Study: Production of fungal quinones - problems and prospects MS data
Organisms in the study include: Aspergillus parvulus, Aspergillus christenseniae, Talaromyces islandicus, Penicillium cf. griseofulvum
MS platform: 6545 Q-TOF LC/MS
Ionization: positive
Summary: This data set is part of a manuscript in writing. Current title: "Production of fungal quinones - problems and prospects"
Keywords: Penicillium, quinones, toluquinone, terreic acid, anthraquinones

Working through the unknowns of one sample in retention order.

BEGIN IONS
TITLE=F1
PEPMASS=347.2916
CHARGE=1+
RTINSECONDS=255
203.1420 19
173.0670 44
154.1028 7
149.0705 37
109.0991 12
95.0858 33 C7H11+
93.0690 51 C7H9+
72.0441 13 C3H6NO+
70.0284 5 C3H4NO+
60.0438 100 C2H6NO+
57.0689 17 C4H9+
55.0536 15 C4H7+
44.0492 54 C2H6N+
END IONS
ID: Likely formula C18H35NO4 ([M+NH4]+, ion C18H39N2O4+).
Structure candidates for C18H35NO4 [M+NH4]+, most likely first: Ser-C15:0, CCCCCCCCCCCCCCC(=O)NC(CO)C(=O)O (in silico) 11% | methyl 3-hydroxy-2-(tetradecanoylamino)propanoate, CCCCCCCCCCCCCC(=O)NC(CO)C(=O)OC 6% | not listed 83%

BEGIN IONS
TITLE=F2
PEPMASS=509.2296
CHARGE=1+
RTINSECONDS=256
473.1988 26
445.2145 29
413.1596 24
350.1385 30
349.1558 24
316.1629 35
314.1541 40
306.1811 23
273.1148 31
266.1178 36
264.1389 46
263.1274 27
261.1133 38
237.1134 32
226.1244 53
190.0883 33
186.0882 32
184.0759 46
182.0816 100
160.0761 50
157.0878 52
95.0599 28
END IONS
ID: Fragments with one fitting formula: 95.0599 C5H7N2+. No formula scored well. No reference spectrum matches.

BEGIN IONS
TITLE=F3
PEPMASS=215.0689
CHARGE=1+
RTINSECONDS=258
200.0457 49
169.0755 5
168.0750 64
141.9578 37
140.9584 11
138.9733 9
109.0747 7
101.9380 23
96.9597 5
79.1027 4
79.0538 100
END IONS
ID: Ion formula probably C6H16O6P+. This scan alone may not settle the call.

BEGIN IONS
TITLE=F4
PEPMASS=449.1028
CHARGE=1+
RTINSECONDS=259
390.1584 37
222.0762 43 C11H12NO4+
194.0792 45 C10H12NO3+
193.0718 53 C10H11NO3+•
193.0493 40 C10H9O4+
192.0655 100 C10H10NO3+
178.0493 43 C9H8NO3+
169.1340 39
167.0703 95 C9H11O3+
164.0175 32 C4H6NO6+
159.0278 31 C6H7O5+
144.0419 31
139.0750 57 C8H11O2+
137.0064 29
132.0442 58 C8H6NO+
122.0603 41 C7H8NO+
122.0201 68
120.0571 32 C8H8O+•
120.0429 35 C7H6NO+
110.9883 48 C5H3OS+
85.0106 50 C4H5S+
82.0280 37 C4H4NO+
END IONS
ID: Likely formula C20H20N2O8S ([M+H]+, ion C20H21N2O8S+). This scan alone may not settle the call.
Structure candidates for C20H20N2O8S [M+H]+, most likely first: Aspergillazine A, COc1ccc2cc(NC(=O)C34CC5(O)C(C=CC(O)C5ON3)S4)c(=O)oc2c1OC 24% | COc1ccc2cc(NC(=O)C3=NOC4C(O)C=CC(S)C4(O)C3)c(=O)oc2c1OC 9% | not listed 67%

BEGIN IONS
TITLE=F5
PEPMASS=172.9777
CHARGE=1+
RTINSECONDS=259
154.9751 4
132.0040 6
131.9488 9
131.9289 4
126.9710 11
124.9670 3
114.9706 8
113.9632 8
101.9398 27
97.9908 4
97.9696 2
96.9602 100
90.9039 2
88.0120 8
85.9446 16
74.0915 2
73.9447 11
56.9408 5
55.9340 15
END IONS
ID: Likely inorganic or metal-containing ion.

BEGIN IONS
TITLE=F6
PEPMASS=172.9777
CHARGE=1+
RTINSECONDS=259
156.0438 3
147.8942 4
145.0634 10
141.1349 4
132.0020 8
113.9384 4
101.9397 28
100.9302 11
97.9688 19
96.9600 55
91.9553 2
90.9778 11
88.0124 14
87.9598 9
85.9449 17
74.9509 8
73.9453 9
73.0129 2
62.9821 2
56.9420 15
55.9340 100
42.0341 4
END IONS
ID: Likely inorganic or metal-containing ion.

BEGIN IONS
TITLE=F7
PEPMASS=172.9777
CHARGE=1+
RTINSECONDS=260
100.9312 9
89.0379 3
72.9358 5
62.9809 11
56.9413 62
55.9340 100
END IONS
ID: Likely inorganic or metal-containing ion.

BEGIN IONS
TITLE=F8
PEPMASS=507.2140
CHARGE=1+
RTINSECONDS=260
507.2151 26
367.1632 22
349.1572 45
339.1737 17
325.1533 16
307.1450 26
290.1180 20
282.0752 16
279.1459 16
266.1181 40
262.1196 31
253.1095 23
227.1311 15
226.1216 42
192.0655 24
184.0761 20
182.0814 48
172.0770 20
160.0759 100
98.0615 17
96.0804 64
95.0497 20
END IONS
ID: Fragments with one fitting formula: 96.0804 C6H10N+, 95.0497 C6H7O+. No formula scored well. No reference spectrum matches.

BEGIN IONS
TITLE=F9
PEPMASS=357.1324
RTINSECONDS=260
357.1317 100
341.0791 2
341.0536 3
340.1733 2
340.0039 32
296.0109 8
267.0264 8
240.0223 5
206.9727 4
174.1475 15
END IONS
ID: Composition C18H22NaO6+; not identified further. Another ion of the same compound would help confirm this.

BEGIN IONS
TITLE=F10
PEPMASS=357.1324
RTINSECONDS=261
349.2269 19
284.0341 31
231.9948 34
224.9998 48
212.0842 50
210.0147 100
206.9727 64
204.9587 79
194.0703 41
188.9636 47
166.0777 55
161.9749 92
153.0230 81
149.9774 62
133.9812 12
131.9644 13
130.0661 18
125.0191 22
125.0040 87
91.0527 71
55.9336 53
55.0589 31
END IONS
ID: Composition C18H22NaO6+; not identified further. Another ion of the same compound would help confirm this. Some main peaks are unassigned, so the spectrum may be mixed.

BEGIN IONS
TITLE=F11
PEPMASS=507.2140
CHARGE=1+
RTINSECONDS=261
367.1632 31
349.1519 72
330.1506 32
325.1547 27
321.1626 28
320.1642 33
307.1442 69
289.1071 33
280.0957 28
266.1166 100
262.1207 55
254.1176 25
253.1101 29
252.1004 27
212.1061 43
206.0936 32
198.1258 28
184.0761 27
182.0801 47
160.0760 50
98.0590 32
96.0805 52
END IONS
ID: Fragments with one fitting formula: 96.0805 C6H10N+. No formula scored well. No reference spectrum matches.

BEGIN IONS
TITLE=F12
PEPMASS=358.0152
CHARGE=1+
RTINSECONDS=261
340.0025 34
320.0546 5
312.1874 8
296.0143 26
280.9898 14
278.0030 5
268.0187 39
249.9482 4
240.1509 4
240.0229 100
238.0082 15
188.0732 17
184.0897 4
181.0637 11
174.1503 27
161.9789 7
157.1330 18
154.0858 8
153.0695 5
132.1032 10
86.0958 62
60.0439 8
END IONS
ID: Neutral losses: H2O to 340.0025. Fragments with one fitting formula: 86.0958 C5H12N+, 60.0439 C2H6NO+. Often a marker: 86.0958 (leucine or isoleucine immonium); isomers are possible. Ranked ion formulas (unconfirmed): C13H13NO7PS+ 0.20. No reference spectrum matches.

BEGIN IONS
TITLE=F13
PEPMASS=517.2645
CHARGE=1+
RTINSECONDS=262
517.2628 10 C24H38N4NaO7+ (precursor)
434.2231 6 C20H33N3NaO6+
429.2464 14
398.2078 8 C22H28N3O4+
388.2210 100
372.2260 24
372.1901 8
344.1968 17
333.1777 27
328.2017 6
314.1858 8
287.1722 72
234.1064 6
233.1275 6
216.1006 18 C13H14NO2+
194.1172 10 C11H16NO2+
188.1045 8 C10H15NNaO+
180.0984 7
177.1004 23
166.1228 17 C10H16NO+
95.0490 11 C6H7O+
72.0797 13 C4H10N+
END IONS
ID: Ion formula probably C24H38N4NaO7+.

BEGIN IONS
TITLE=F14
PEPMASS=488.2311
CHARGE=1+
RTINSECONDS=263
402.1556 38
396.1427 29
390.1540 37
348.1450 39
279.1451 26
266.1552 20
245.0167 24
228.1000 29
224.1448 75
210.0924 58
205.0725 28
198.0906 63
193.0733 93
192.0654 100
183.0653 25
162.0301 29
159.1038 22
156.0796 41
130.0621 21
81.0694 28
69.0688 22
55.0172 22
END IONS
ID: Fragments with one fitting formula: 81.0694 C6H9+, 69.0688 C5H9+, 55.0172 C3H3O+. No formula scored well. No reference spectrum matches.

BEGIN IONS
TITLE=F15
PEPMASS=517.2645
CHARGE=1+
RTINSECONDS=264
517.2662 9 C24H38N4NaO7+ (precursor)
473.2382 5
434.2268 6
429.2452 6
398.2024 8 C20H29N3NaO4+
390.1995 8
388.2213 100
372.2257 7
372.1870 8 C18H27N3NaO4+
344.1948 17
342.2153 5
333.1783 10
314.1839 7 C16H25N3NaO2+
287.1726 63
233.1263 12
216.0999 9
194.1170 7 C11H16NO2+
188.1040 8 C10H15NNaO+
177.0997 17 C8H14N2NaO+
166.1225 13 C10H16NO+
140.0709 7 C7H10NO2+
95.0486 14 C6H7O+
END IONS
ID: Ion formula probably C24H38N4NaO7+.

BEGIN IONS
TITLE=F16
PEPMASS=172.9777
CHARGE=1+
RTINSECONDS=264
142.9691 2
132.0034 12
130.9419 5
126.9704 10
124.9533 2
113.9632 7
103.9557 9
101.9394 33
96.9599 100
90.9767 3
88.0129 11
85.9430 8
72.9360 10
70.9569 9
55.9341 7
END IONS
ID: Likely inorganic or metal-containing ion.

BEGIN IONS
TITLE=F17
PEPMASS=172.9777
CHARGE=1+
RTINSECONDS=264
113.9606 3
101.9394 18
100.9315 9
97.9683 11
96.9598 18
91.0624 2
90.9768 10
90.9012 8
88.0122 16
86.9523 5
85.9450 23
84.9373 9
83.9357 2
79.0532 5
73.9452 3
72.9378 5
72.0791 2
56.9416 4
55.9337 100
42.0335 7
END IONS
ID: Likely inorganic or metal-containing ion.

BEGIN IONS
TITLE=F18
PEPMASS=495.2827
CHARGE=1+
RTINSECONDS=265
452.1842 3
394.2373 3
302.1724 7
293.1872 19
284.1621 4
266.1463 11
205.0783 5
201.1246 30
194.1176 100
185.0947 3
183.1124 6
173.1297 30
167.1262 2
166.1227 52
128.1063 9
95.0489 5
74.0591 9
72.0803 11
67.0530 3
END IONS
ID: Fragments with one fitting formula: 74.0591 C3H8NO+, 72.0803 C4H10N+. No formula scored well. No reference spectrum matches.

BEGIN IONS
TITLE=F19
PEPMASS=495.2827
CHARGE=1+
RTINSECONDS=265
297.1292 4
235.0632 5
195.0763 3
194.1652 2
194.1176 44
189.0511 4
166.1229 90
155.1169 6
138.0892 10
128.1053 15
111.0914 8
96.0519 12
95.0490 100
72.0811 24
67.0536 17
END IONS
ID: Fragments with one fitting formula: 166.1229 C10H16NO+, 111.0914 C6H11N2+, 72.0811 C4H10N+, 67.0536 C5H7+. No formula scored well. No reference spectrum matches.

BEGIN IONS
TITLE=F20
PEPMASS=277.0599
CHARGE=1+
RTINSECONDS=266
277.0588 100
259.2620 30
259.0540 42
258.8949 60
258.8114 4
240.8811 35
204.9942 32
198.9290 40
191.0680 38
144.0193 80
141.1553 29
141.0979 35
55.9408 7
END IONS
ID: Composition C14H10N2NaO3+; not identified further. Another ion of the same compound would help confirm this. Some main peaks are unassigned, so the spectrum may be mixed.

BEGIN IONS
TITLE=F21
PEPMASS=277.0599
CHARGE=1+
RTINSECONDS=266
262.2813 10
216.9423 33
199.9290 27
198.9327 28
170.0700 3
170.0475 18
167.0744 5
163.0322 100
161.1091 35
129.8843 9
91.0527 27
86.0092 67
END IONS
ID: Composition C14H10N2NaO3+; not identified further. Another ion of the same compound would help confirm this. Some main peaks are unassigned, so the spectrum may be mixed.

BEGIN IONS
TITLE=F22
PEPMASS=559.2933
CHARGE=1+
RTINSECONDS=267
559.2911 77 C32H39N4O5+ (precursor)
454.2323 49 C25H32N3O5+
438.2010 26 C24H28N3O5+
412.2195 9 C23H30N3O4+
395.1967 9
337.1544 52 C20H21N2O3+
321.1225 31 C19H17N2O3+
291.1318 13 C15H19N2O4+
279.1142 8 C22H15+
278.1177 64 C18H16NO2+
277.1330 14 C18H17N2O+
265.1553 100 C14H21N2O3+
248.1277 38 C14H18NO3+
236.1082 9
206.1180 34 C12H16NO2+
190.0863 15 C11H12NO2+
189.1026 45 C11H13N2O+
148.0753 8 C9H10NO+
131.0490 20 C9H7O+
116.0698 11 C5H10NO2+
106.0646 58 C7H8N+
105.0693 78 C8H9+
END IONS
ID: Likely formula C32H38N4O5 ([M+H]+, ion C32H39N4O5+).
Structure candidates for C32H38N4O5 [M+H]+, most likely first: CC(C)C(NC(=O)CC(NC(=O)CC(NC(=O)CC(N)c1ccccc1)c1ccccc1)c1ccccc1)C(=O)O (in silico) 20% | not listed 80%
